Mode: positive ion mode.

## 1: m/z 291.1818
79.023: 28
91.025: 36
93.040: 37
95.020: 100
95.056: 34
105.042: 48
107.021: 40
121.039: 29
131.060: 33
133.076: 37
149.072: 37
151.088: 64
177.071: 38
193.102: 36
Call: Low-mass fragments fit 133.076 C8H9N2+, 131.060 C8H7N2+. Elutes at 257 s.

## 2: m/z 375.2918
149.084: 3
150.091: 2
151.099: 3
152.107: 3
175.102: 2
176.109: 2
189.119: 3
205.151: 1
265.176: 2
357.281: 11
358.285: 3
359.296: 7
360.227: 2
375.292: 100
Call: Losses from the precursor: H2O to 357.281. Low-mass fragments fit 152.107 C9H14NO+. Elutes at 259 s.

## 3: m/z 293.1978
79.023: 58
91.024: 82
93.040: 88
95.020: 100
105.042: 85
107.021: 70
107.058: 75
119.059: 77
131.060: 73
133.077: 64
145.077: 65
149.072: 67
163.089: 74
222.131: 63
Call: Low-mass fragments fit 131.060 C8H7N2+. Elutes at 260 s.

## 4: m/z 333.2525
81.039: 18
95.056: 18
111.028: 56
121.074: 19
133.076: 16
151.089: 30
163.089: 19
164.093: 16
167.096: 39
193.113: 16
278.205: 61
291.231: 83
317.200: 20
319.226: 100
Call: Low-mass fragments fit 133.076 C8H9N2+. Elutes at 262 s.

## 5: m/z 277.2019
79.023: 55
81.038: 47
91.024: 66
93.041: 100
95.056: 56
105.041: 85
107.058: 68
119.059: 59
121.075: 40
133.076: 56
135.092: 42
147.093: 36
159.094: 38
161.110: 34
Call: Low-mass fragments fit 135.092 C8H11N2+, 133.076 C8H9N2+. Elutes at 263 s.

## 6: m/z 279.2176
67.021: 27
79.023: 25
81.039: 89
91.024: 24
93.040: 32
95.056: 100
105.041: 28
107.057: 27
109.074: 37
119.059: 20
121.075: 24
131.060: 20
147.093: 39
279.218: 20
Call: No annotation. Elutes at 267 s.

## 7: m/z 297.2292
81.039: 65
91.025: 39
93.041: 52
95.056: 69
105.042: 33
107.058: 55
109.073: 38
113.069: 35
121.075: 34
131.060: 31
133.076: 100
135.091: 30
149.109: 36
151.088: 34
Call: Low-mass fragments fit 135.091 C8H11N2+, 133.076 C8H9N2+. Elutes at 277 s.

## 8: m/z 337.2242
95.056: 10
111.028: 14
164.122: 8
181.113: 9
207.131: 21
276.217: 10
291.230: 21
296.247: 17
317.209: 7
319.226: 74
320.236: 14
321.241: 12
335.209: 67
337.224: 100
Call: Unassigned. Elutes at 277 s.

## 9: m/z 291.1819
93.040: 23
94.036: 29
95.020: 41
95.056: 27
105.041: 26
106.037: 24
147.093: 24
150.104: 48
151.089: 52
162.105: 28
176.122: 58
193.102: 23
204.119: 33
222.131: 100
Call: Unassigned. Elutes at 278 s.

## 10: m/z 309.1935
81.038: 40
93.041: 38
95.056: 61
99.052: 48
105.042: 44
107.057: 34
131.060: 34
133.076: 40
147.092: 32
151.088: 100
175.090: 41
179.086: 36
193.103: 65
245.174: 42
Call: Low-mass fragments fit 133.076 C8H9N2+, 131.060 C8H7N2+. Elutes at 279 s.

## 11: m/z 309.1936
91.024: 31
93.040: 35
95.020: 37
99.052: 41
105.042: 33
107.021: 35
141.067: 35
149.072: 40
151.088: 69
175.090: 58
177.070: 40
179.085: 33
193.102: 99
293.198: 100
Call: Unassigned. Elutes at 284 s.

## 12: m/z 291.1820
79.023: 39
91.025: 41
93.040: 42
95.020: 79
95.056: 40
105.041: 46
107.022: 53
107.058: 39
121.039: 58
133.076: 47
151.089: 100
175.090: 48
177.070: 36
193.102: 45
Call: Low-mass fragments fit 133.076 C8H9N2+. Elutes at 284 s.

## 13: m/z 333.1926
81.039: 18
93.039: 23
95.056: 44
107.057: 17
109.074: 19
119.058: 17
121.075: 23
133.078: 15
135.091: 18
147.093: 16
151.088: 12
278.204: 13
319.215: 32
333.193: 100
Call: Ion formula probably C17H25N4O3+. A better scan would help confirm this. Elutes at 288 s.

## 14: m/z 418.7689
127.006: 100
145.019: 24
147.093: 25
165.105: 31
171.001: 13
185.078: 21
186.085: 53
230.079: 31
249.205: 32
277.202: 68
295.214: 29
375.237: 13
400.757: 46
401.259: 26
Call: Losses from the precursor: H2O to 400.757. Elutes at 288 s.

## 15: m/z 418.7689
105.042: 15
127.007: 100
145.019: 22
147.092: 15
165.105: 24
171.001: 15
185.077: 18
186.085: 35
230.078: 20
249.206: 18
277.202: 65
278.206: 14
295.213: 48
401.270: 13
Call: Low-mass fragments fit 147.092 C9H11N2+. Elutes at 291 s.

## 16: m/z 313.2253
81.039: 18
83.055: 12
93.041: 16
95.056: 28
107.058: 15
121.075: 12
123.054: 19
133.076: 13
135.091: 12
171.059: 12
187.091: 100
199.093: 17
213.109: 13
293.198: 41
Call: Low-mass fragments fit 135.091 C8H11N2+, 133.076 C8H9N2+. Elutes at 292 s.

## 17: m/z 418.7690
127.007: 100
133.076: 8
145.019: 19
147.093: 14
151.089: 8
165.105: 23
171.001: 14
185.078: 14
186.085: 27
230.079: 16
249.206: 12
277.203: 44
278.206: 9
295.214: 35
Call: Low-mass fragments fit 133.076 C8H9N2+. Elutes at 293 s.

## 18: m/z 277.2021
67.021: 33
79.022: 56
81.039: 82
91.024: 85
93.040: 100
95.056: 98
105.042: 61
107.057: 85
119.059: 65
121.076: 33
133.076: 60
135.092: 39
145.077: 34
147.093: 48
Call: Low-mass fragments fit 135.092 C8H11N2+, 133.076 C8H9N2+, 121.076 C7H9N2+. Elutes at 294 s.

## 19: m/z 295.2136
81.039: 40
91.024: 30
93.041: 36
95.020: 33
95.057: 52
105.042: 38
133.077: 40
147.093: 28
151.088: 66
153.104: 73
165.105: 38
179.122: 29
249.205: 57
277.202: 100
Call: Losses from the precursor: H2O to 277.202. Elutes at 294 s.

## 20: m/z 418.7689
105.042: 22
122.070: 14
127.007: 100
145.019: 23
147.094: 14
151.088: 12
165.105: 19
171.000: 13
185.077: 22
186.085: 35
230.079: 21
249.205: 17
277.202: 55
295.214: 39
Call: Unassigned. Elutes at 295 s.

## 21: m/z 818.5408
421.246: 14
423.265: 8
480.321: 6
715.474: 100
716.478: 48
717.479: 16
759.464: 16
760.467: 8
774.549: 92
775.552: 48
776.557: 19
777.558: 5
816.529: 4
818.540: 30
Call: Losses from the precursor: CO2 to 774.549, C3H9N to 759.464. Elutes at 299 s.

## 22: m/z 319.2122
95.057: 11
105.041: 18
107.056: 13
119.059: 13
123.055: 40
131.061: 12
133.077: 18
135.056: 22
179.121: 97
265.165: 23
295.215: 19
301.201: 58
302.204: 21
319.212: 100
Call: Losses from the precursor: H2O to 301.201. Low-mass fragments fit 131.061 C8H7N2+. Elutes at 301 s.

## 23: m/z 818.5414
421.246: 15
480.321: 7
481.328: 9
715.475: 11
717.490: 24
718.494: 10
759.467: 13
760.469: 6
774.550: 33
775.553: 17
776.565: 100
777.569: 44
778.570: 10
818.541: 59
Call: Losses from the precursor: CO2 to 774.550, C3H9N to 759.467. Elutes at 305 s.

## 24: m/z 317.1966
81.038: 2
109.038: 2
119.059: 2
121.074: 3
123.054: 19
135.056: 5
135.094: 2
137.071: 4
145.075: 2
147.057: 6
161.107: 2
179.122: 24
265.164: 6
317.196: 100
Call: Low-mass fragments fit 161.107 C10H13N2+, 145.075 C9H9N2+, 137.071 C7H9N2O+. Elutes at 311 s.

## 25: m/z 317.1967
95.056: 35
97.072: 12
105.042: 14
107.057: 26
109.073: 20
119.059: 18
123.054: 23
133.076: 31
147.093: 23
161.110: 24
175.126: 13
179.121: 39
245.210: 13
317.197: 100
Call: Low-mass fragments fit 133.076 C8H9N2+. Elutes at 312 s.

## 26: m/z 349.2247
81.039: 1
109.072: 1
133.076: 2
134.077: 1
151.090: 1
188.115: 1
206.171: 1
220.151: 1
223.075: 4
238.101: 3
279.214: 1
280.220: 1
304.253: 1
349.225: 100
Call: Low-mass fragments fit 133.076 C8H9N2+. Elutes at 313 s.

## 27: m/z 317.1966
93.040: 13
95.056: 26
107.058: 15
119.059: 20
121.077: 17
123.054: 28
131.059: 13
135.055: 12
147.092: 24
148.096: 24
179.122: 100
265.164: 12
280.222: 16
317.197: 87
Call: Unknown. Elutes at 316 s.

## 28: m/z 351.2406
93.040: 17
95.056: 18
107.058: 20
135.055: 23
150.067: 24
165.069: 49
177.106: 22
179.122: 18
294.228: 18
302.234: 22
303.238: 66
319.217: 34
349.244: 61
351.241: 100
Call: Ion formula probably C21H32N2NaO+. Another ion of the same compound would help confirm this. Elutes at 322 s.

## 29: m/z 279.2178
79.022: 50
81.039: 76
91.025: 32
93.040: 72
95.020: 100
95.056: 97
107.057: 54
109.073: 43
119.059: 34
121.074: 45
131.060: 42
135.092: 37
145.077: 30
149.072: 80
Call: Low-mass fragments fit 135.092 C8H11N2+. Elutes at 325 s.

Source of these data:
Species named by the depositors: Several mushrooms species
Mass spectrometer: impact HD
Run details: setting: wild collected, mushroom festival, rural; extract: methanol; material: mushroom fruiting body tissue
Study: Mount Pisgah Mushrooms 2019 Samples
